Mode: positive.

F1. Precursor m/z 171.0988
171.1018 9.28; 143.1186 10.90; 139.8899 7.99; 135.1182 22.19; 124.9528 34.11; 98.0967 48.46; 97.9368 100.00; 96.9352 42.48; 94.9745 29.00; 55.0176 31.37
Low-mass fragments fit 98.0967 C6H12N+.

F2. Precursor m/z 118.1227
118.1228 14.44 <precursor>; 100.1128 30.03 <C6H14N+ loss of H2O>; 85.9375 4.41; 74.0965 6.91 <C4H12N+ loss of C2H4O>; 73.9890 3.99; 72.9370 26.34; 72.0811 36.01 <C4H10N+ loss of C2H6O>; 71.9293 9.88; 67.9349 5.43; 59.0734 100.00; 58.0657 90.19 <C3H8N+ loss of C3H8O>; 46.0656 10.42 <C2H8N+ loss of C4H8O>; 45.0338 33.50 <C2H5O+ loss of C4H11N>; 44.0502 42.48 <C2H6N+ loss of C4H10O>; 43.9843 3.12
[M+H]+ of C6H15NO; best candidate, uncertain: N,N-Diethylethanolamine, CCN(CC)CCO. This spectrum alone may not be enough to confirm it.
Possible structures for C6H15NO [M+H]+ (probability): N,N-Diethylethanolamine, CCN(CC)CCO, p=0.55 | not listed, p=0.45

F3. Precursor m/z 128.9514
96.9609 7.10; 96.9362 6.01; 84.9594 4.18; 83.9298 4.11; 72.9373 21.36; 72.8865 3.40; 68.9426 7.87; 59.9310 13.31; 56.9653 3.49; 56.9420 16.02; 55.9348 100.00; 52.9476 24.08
Reads as inorganic or metal-containing ion.

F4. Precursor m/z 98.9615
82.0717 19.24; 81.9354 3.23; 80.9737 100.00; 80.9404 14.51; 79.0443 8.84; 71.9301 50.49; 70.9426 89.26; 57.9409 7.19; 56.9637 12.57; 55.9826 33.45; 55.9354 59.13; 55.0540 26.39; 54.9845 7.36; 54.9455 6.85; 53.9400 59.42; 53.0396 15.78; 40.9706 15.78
Reads as inorganic or metal-containing ion.

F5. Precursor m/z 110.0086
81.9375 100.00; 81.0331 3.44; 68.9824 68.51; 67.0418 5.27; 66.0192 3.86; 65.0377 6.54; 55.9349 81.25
Reads as inorganic or metal-containing ion.

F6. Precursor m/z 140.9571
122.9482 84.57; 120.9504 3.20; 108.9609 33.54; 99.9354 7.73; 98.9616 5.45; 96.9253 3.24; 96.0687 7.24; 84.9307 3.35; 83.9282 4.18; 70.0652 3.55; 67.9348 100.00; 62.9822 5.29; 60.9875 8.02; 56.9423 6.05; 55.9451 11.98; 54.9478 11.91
Reads as inorganic or metal-containing ion.

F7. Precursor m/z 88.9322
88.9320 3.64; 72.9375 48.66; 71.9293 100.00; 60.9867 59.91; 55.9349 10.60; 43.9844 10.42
Reads as inorganic or metal-containing ion.

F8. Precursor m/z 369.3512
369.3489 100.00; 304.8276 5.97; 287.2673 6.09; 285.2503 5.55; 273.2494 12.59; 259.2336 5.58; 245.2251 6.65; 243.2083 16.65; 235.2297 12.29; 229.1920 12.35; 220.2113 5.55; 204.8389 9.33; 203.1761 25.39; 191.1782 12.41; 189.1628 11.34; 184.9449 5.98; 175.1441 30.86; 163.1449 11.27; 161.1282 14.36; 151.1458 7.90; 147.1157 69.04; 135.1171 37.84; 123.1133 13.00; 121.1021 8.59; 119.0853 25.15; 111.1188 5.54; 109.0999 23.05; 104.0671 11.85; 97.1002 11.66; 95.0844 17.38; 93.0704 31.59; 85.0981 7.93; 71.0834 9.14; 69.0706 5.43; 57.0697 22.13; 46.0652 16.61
Composition C27H45+; not identified further.

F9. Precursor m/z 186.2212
186.2210 100.00 <precursor>; 171.0737 5.47; 142.9777 3.01; 130.1575 46.92; 124.9131 4.47; 107.9748 5.08; 99.9472 2.23; 87.0294 7.87; 84.9594 2.42; 84.0808 7.17; 74.0963 40.41 <C4H12N+ loss of C8H16>; 72.9392 4.12; 70.0941 2.79; 70.0659 14.81; 68.9622 7.32; 57.0700 17.24 <C4H9+ loss of C8H19N>; 41.0386 37.52 <C3H5+ loss of C9H23N>
Ion formula probably C12H28N+. This spectrum alone may not be enough to confirm it.

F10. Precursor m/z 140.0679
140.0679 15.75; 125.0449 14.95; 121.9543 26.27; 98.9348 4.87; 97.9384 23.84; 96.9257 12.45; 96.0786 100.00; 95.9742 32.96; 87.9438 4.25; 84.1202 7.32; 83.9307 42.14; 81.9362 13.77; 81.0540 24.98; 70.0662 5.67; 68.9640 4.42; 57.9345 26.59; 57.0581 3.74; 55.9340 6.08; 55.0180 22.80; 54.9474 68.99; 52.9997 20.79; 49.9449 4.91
Ion formula probably C5H11NNaO2+. This spectrum alone may not be enough to confirm it. Some main peaks are unassigned, so the spectrum may be mixed.

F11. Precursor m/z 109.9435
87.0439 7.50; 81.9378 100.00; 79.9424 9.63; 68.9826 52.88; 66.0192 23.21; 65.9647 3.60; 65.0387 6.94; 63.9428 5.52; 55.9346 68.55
Reads as inorganic or metal-containing ion.

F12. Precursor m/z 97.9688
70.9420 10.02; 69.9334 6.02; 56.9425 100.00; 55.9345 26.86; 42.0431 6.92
Reads as inorganic or metal-containing ion.

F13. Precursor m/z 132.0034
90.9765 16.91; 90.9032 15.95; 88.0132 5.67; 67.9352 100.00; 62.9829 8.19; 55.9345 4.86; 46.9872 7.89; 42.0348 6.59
Reads as inorganic or metal-containing ion.

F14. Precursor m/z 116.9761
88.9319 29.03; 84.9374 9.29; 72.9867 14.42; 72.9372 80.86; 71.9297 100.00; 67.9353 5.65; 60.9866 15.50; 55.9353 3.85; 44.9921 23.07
Reads as inorganic or metal-containing ion.

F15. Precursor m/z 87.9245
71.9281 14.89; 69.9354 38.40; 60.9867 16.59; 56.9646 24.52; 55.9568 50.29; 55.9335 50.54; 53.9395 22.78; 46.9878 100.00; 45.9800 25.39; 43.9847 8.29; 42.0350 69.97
Reads as inorganic or metal-containing ion.

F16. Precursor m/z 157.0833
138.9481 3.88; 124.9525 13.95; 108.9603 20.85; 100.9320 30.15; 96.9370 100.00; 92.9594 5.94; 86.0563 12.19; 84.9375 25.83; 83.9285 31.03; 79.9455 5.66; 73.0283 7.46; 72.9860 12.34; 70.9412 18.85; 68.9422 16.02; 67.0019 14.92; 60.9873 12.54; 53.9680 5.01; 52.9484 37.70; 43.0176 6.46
Unknown.

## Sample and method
Organism or sample type: Homo sapiens
MS platform: 6545 Q-TOF LC/MS
Study: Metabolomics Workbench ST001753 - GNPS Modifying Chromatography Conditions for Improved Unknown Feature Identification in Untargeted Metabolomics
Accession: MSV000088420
